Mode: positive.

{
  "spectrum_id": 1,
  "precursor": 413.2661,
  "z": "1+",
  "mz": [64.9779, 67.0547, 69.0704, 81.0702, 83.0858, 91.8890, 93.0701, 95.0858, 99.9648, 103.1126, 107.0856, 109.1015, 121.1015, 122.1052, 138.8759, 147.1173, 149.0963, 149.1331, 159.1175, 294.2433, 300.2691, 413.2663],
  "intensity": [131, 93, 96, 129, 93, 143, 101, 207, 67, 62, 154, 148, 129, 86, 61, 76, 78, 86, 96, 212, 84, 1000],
  "ann": ["", "C5H7+", "C5H9+", "C6H9+", "C6H11+", "", "C7H9+", "C7H11+", "", "C6H15O+", "C8H11+", "C8H13+", "C9H13+", "", "", "C11H15+", "C10H13O+", "C11H17+", "C12H15+", "", "", "precursor"]
}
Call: C24H38NaO4+; most likely C24H38O4 as [M+Na]+. No structure assigned. A better scan would help confirm this. Confidence 0.71. Retention time: 266 s.
Structure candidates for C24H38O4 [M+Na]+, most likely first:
- 3a,7k-chenodeoxy-cholic-acid, CC(CCC(=O)O)C1CCC2C3C(=O)CC4CC(O)CCC4(C)C3CCC12C (0.24)
- 12-Ketolithocholic acid, CC(CCC(=O)O)C1CCC2C3CCC4CC(O)CCC4(C)C3CC(=O)C12C (0.11)
- 12alpha-hydroxy-3-oxo-5beta-cholan-24-oate, CC(CCC(=O)O)C1CCC2C3CCC4CC(=O)CCC4(C)C3CC(O)C12C (0.04)
- 3beta,6beta-Dihydroxychol-4-en-24-oic Acid, CC(CCC(=O)O)C1CCC2C3CC(O)C4=CC(O)CCC4(C)C3CCC12C (0.03)
- 7alpha-hydroxy-3-oxo-5beta-cholan-24-oate, CC(CCC(=O)O)C1CCC2C3C(O)CC4CC(=O)CCC4(C)C3CCC12C (0.03)
- something else (0.55)

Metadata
Organism: Homo sapiens
Instrument: Q Exactive
Run details: extract: methanol-water (1:1); treatment: omnivore diet; material: feces; method: Q Exactive, C18 reverse phase, positive mode; material form: aqueous
Study: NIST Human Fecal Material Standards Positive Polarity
